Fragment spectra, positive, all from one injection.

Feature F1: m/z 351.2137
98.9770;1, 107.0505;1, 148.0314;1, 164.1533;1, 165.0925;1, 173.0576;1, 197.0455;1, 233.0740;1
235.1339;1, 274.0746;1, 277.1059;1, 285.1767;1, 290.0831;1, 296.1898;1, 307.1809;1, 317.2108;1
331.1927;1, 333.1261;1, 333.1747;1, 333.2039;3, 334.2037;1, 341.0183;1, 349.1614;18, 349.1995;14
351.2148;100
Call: Best ion formula, uncertain: C18H32NaO5+. It comes off at 3.6 min.

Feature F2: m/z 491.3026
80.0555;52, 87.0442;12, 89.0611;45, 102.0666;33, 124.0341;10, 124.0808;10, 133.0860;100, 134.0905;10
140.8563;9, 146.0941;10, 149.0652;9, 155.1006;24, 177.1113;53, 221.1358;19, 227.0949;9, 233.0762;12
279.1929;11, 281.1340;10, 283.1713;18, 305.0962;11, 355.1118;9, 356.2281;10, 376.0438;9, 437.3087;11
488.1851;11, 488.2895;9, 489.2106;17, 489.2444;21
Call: Low-mass fragments fit 133.0860 C6H13O3+, 87.0442 C4H7O2+. It comes off at 3.6 min.

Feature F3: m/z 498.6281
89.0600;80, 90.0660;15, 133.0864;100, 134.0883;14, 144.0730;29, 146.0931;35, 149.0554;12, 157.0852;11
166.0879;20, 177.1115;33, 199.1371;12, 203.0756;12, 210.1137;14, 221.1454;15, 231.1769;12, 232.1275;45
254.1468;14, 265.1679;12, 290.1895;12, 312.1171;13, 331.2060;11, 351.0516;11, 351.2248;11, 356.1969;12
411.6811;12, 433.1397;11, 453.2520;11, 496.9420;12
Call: Low-mass fragments fit 133.0864 C6H13O3+, 89.0600 C4H9O2+. It comes off at 3.6 min.

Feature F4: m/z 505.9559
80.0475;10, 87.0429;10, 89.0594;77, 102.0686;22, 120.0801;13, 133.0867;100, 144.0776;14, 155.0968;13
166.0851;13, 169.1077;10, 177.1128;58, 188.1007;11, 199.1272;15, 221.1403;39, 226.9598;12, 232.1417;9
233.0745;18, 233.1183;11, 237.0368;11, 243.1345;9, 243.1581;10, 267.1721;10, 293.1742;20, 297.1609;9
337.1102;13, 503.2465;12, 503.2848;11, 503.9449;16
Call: Low-mass fragments fit 169.1077 C7H13N4O+, 120.0801 C8H10N+, 89.0594 C4H9O2+. It comes off at 3.6 min.

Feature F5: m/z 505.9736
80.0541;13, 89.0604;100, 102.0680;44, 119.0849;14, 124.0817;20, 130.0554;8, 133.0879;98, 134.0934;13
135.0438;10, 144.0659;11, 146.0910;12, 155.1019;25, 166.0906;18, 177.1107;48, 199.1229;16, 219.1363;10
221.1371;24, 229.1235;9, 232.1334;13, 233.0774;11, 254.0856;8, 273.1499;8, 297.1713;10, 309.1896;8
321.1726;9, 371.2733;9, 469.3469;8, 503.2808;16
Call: Low-mass fragments fit 144.0659 C6H10NO3+, 119.0849 C9H11+, 89.0604 C4H9O2+. It comes off at 3.7 min.

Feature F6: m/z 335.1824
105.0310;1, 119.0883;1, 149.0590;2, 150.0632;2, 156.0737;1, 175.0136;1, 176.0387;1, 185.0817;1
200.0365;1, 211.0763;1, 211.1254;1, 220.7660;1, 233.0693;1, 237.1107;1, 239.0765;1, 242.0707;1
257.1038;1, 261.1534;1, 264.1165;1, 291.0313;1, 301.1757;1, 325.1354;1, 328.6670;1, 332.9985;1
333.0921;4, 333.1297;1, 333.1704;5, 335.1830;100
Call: Best ion formula, uncertain: C17H28NaO5+. This ion alone may not settle the call. It comes off at 3.7 min.

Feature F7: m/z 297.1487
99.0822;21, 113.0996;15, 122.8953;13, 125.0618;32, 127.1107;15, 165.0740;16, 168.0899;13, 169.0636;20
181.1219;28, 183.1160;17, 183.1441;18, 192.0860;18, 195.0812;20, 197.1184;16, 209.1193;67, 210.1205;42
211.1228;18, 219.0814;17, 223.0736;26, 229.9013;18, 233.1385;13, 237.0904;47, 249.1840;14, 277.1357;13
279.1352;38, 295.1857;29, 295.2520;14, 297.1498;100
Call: Best ion formula, uncertain: C19H21O3+. It comes off at 3.7 min.

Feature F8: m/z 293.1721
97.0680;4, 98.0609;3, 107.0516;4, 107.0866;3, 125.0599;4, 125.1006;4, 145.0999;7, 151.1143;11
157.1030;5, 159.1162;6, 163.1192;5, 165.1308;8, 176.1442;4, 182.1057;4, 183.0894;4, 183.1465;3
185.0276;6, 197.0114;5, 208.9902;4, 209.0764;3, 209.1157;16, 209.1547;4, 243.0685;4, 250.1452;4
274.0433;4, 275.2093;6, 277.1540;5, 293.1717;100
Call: Best ion formula, uncertain: C15H26NaO4+. It comes off at 3.7 min.

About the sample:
Source: Homo sapiens
Instrument: maXis
Material: feces
Project: Danone fermentation study
